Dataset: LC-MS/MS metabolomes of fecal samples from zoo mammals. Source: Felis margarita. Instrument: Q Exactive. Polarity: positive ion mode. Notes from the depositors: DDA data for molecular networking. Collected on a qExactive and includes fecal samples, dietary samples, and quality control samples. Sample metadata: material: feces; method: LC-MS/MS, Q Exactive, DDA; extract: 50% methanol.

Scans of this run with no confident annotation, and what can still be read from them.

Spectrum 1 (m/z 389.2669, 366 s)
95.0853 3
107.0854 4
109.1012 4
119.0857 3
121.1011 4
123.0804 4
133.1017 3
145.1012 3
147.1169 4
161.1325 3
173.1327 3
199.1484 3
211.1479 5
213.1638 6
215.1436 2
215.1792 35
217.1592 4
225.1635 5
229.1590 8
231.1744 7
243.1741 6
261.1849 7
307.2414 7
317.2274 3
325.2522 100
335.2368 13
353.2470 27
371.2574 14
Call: [M+H]+ of C24H36O4; a weak lead is 3,12-Diketocholanic acid, CC(CCC(=O)O)C1CCC2C3CCC4CC(=O)CCC4(C)C3CC(=O)C12C or something close to it. Class: Steroids and steroid derivatives.
Ranked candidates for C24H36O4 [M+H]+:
3,12-Diketocholanic acid, CC(CCC(=O)O)C1CCC2C3CCC4CC(=O)CCC4(C)C3CC(=O)C12C (0.40)
7,12-Dioxo-5beta-cholan-24-oic acid, CC(CCC(=O)O)C1CCC2C3C(=O)CC4CCCCC4(C)C3CC(=O)C12C (0.04)
something else (0.56)
Annotated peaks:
107.0854 C8H11+
123.0804 C8H11O+
147.1169 C11H15+
211.1479 C16H19+
213.1638 C16H21+
215.1792 C16H23+
225.1635 C17H21+
229.1590 C16H21O+
231.1744 C16H23O+
243.1741 C17H23O+
261.1849 C17H25O2+
307.2414 C23H31+
325.2522 C23H33O+
335.2368 C24H31O+
353.2470 C24H33O2+
371.2574 C24H35O3+

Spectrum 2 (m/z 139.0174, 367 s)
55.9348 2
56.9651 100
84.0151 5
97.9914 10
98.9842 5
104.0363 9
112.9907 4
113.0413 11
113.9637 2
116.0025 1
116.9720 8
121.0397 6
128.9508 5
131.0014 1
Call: Probably not a sample metabolite as such: calcium adduct ion, CaC4H7N2O+.

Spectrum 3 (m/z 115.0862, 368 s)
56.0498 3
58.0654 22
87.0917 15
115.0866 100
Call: C5H11N2O+; most likely C5H10N2O as [M+H]+. No structure assigned.
Ranked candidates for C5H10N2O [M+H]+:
1,3-Dimethyl-2-imidazolidinone, CN1CCN(C)C1=O (0.34)
1-methylpiperazin-2-one, CN1CCNCC1=O (0.07)
something else (0.59)
Annotated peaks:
56.0498 C3H6N+
58.0654 C3H8N+
87.0917 C4H11N2+
115.0866 C5H11N2O+ precursor

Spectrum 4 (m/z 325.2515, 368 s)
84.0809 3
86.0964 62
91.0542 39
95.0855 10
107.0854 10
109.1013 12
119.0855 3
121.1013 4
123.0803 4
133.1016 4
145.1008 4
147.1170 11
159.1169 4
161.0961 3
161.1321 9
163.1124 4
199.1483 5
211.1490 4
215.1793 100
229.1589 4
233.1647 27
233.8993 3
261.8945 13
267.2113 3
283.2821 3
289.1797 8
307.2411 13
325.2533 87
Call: Neutral losses: H2O to 307.2411. Small ions: 161.1321 C12H17+, 147.1170 C11H15+, 109.1013 C8H13+, 107.0854 C8H11+, 95.0855 C7H11+, 91.0542 C7H7+, 86.0964 C5H12N+. Often a marker: 91.0542 (benzyl or tropylium), 86.0964 (leucine or isoleucine immonium); isomers are possible.

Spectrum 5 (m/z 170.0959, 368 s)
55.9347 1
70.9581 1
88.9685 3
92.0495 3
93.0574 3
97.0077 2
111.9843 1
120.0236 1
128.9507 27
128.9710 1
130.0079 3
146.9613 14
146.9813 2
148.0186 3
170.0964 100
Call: Tentative composition C12H12N+.

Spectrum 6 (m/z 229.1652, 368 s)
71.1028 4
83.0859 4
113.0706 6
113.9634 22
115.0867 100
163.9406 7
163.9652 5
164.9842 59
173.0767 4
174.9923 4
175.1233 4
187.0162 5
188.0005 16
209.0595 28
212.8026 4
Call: Ion formula C10H21N4O2+; adduct and structure open.

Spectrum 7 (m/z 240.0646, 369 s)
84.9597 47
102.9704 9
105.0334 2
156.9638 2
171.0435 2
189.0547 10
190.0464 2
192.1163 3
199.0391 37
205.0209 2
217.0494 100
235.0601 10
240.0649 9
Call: Probably not a sample metabolite as such: calcium adduct ion, CaC8H14N3O3+.

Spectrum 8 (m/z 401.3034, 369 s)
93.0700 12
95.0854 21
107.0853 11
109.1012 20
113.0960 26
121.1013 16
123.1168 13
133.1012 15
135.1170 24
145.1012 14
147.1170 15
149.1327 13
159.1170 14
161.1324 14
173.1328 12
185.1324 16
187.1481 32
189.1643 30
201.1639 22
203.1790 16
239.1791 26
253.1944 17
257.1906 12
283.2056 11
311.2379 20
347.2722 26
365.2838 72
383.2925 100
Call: Ion formula C26H41O3+; adduct and structure open. Class: Steroids and steroid derivatives.
Annotated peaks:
93.0700 C7H9+
95.0854 C7H11+
107.0853 C8H11+
109.1012 C8H13+
113.0960 C7H13O+
121.1013 C9H13+
123.1168 C9H15+
133.1012 C10H13+
135.1170 C10H15+
145.1012 C11H13+
147.1170 C11H15+
149.1327 C11H17+
159.1170 C12H15+
161.1324 C12H17+
173.1328 C13H17+
185.1324 C14H17+
187.1481 C14H19+
189.1643 C14H21+
201.1639 C15H21+
203.1790 C15H23+
239.1791 C18H23+
253.1944 C19H25+
257.1906 C18H25O+
283.2056 C20H27O+
311.2379 C22H31O+
347.2722 C26H35+
365.2838 C26H37O+

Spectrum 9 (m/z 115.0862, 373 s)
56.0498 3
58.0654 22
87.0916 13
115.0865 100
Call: C5H11N2O+; most likely C5H10N2O as [M+H]+. No structure assigned.
Ranked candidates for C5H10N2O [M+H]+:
1,3-Dimethyl-2-imidazolidinone, CN1CCN(C)C1=O (0.34)
1-methylpiperazin-2-one, CN1CCNCC1=O (0.07)
something else (0.59)
Annotated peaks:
56.0498 C3H6N+
58.0654 C3H8N+
87.0916 C4H11N2+
115.0865 C5H11N2O+ precursor

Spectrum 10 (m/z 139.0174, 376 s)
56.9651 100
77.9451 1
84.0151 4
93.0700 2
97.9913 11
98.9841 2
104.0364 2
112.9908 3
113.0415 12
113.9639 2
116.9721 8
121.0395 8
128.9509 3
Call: Probably not a sample metabolite as such: calcium adduct ion, CaC4H7N2O+.

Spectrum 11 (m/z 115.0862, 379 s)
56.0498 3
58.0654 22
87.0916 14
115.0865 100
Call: C5H11N2O+; most likely C5H10N2O as [M+H]+. No structure assigned.
Ranked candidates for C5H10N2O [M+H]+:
1,3-Dimethyl-2-imidazolidinone, CN1CCN(C)C1=O (0.34)
1-methylpiperazin-2-one, CN1CCNCC1=O (0.07)
something else (0.59)
Annotated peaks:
56.0498 C3H6N+
58.0654 C3H8N+
87.0916 C4H11N2+
115.0865 C5H11N2O+ precursor

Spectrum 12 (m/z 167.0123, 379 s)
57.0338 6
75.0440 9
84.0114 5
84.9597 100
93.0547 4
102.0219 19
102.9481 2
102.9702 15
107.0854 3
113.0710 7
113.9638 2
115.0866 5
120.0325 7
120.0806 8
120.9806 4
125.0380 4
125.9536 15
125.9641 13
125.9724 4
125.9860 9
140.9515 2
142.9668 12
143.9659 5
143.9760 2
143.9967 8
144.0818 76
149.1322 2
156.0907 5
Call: Probably not a sample metabolite as such: calcium adduct ion, CaC5H7N2O2+.

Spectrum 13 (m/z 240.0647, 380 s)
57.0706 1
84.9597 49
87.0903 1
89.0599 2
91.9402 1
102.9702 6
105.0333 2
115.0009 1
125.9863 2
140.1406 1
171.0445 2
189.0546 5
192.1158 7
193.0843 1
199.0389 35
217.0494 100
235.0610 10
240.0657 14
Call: Probably not a sample metabolite as such: calcium adduct ion, CaC8H14N3O3+.

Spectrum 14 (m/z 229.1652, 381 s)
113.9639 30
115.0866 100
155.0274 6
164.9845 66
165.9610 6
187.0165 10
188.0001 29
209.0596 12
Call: Ion formula C10H21N4O2+; adduct and structure open.

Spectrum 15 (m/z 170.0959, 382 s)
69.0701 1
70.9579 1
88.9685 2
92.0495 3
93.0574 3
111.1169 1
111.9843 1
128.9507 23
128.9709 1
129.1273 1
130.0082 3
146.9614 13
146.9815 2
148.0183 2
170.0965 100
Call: Tentative composition C12H12N+.

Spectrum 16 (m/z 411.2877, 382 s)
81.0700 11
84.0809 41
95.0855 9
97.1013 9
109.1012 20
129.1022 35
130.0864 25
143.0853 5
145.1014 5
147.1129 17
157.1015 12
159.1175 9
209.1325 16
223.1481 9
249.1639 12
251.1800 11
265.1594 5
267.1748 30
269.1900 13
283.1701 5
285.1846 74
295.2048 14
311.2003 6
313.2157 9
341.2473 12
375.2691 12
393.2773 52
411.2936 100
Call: Neutral losses: H2O to 393.2773, 2 H2O to 375.2691. Small ions: 157.1015 C12H13+, 147.1129 C6H15N2O2+, 145.1014 C11H13+, 143.0853 C11H11+, 130.0864 C6H12NO2+, 129.1022 C6H13N2O+, 109.1012 C8H13+, 97.1013 C7H13+, 95.0855 C7H11+, 84.0809 C5H10N+, 81.0700 C6H9+. Often a marker: 84.0809 (lysine or pipecolate immonium); isomers are possible.

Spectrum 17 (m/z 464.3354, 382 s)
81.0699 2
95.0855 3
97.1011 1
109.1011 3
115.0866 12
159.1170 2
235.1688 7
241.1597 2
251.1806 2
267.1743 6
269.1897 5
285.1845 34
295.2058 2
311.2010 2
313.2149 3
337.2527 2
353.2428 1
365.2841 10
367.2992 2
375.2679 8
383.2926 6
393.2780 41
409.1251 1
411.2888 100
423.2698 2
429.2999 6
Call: C27H46NO5+; most likely C27H42O5 as [M+NH4]+. No structure assigned.
Annotated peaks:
235.1688 C15H23O2+
365.2841 C26H37O+
375.2679 C27H35O+
393.2780 C27H37O2+
411.2888 C27H39O3+
429.2999 C27H41O4+

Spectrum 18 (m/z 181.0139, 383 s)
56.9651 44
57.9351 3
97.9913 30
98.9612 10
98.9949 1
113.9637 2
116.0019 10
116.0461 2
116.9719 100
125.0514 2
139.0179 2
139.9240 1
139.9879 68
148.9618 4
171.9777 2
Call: Reads as inorganic or metal-containing ion.

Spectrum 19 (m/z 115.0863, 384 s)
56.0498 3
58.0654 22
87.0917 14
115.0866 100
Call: C5H11N2O+; most likely C5H10N2O as [M+H]+. No structure assigned.
Ranked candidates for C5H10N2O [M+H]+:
1,3-Dimethyl-2-imidazolidinone, CN1CCN(C)C1=O (0.34)
1-methylpiperazin-2-one, CN1CCNCC1=O (0.07)
something else (0.59)
Annotated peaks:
56.0498 C3H6N+
58.0654 C3H8N+
87.0917 C4H11N2+
115.0866 C5H11N2O+ precursor
